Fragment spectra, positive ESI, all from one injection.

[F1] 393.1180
(74.0971 91.5) (95.0859 37.4) [C7H11+] (147.0808 22.7) [C10H11O+] (175.0752 23.6) [C11H11O2+] (197.0960 26.7) [C14H13O+] (213.0915 30.0) [C14H13O2+] (215.0698 23.4) (219.1710 25.2) (219.1971 37.9) (227.1080 21.6) [C15H15O2+] (241.0855 21.7) (255.1005 23.2) (283.1331 21.0) (287.0921 21.0) [C16H15O5+] (301.1091 37.9) (311.0928 24.3) [C18H15O5+ loss of CH6O4] (311.1290 21.5) (329.1042 29.2) (347.1157 36.7) (357.1400 22.9) (375.1140 45.8) (393.1189 100.0) [C19H21O9+ precursor]
Annotation: Best ion formula, uncertain: C19H21O9+. Confidence 0.64. tR 2.7 min.

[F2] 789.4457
(73.0994 6.4) (74.0968 6.9) (218.9385 32.6) (260.0316 6.7) [C13H8O6+•] (789.4470 100.0) [C34H70NaO18+ precursor]
Annotation: Likely HO-PEG17-OH, OCCOCCOCCOCCOCCOCCOCCOCCOCCOCCOCCOCCOCCOCCOCCOCCOCCO (C34H70O18, [M+Na]+). Likely class: Organooxygen compounds. This ion alone may not settle the call. Confidence 0.81. tR 4.4 min.

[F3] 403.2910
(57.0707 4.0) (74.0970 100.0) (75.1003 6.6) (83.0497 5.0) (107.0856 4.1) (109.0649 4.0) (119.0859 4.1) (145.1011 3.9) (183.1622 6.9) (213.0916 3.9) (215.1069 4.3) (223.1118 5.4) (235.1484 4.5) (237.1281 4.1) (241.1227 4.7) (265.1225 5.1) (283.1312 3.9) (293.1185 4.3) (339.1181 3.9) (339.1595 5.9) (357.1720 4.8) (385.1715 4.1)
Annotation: Low-mass fragments fit 83.0497 C5H7O+, 74.0970 C4H12N+. Formula: undetermined. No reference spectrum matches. tR 4.6 min.

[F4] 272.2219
(57.0706 9.3) [C4H9+] (74.0971 100.0) [C4H12N+] (198.1367 2.4) (212.1140 2.3)
Annotation: Ion C15H30NO3+, likely [M+H]+ of C15H29NO3; structure open. Confidence 0.70. tR 5.3 min.

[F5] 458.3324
(57.0705 11.7) [C4H9+] (59.0499 10.4) [C3H7O+] (74.0970 100.0) (75.1004 2.4) (89.0602 25.5) [C4H9O2+] (103.0754 4.6) [C5H11O2+] (133.0859 19.0) [C6H13O3+] (147.1005 2.5) (191.1266 2.7)
Annotation: Best ion formula, uncertain: C21H48NO9+. Confidence 0.51. tR 5.3 min.

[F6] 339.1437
(74.0970 36.7) (119.0857 20.9) [C9H11+] (133.1011 26.3) [C10H13+] (137.0960 19.8) [C9H13O+] (145.1009 19.9) [C11H13+] (147.0805 17.9) [C10H11O+] (159.0805 17.8) [C11H11O+] (159.1169 20.0) [C12H15+] (161.0962 26.2) [C11H13O+] (173.0970 28.5) [C12H13O+] (175.1122 21.3) [C12H15O+] (187.1118 19.8) [C13H15O+] (218.7715 32.6) (229.1218 22.0) (258.1850 25.5) (259.1689 34.7) (275.1279 22.6) [C16H19O4+ loss of CH2O2 + H2O] (276.1962 20.8) (287.1639 27.2) (305.1738 30.8) (321.1328 21.2) (322.2005 100.0)
Annotation: Ion C17H23O7+, likely [M+H]+ of C17H22O7; structure open. Confidence 0.91. tR 5.3 min.

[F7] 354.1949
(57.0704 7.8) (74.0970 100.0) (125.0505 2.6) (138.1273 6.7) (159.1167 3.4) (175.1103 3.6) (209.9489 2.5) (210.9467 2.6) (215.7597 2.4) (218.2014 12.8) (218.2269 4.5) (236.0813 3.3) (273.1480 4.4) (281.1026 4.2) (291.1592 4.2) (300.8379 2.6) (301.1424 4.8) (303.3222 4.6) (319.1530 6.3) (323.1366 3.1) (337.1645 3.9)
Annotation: Low-mass fragments fit 74.0970 C4H12N+, 57.0704 C4H9+. Formula: undetermined. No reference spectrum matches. tR 5.8 min.

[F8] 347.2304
(59.0498 5.6) [C3H7O+] (93.0704 5.5) [C7H9+] (107.0858 5.1) [C8H11+] (119.0856 7.1) [C9H11+] (121.0653 5.8) [C8H9O+] (121.1014 5.6) [C9H13+] (145.1014 5.6) [C11H13+] (157.1016 5.5) [C12H13+] (159.1165 5.5) [C12H15+] (199.1119 5.7) (213.1279 7.0) [C15H17O+] (227.1063 5.5) (241.1215 5.6) (255.1376 6.1) (283.1332 8.0) (283.1692 6.7) (301.1436 7.8) (301.1800 7.5) (311.1649 5.4) (329.1375 7.1) (329.1754 6.8) (347.2303 100.0) [C18H32N2NaO3+ precursor]
Annotation: Best ion formula, uncertain: C18H32N2NaO3+. This ion alone may not settle the call. Confidence 0.88. tR 6.4 min.

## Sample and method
Source given for the study: environmental samples
Mass spectrometer: Q Exactive
Preparation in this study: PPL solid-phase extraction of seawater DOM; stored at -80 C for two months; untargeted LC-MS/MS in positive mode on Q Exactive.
Method: LC-MS/MS positive mode, Q Exactive
Setting: CTD cast seawater
Material: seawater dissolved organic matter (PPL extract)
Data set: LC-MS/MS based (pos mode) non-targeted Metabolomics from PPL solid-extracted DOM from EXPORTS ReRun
Tags: dom, EXPORTS, Marine Metabolomics
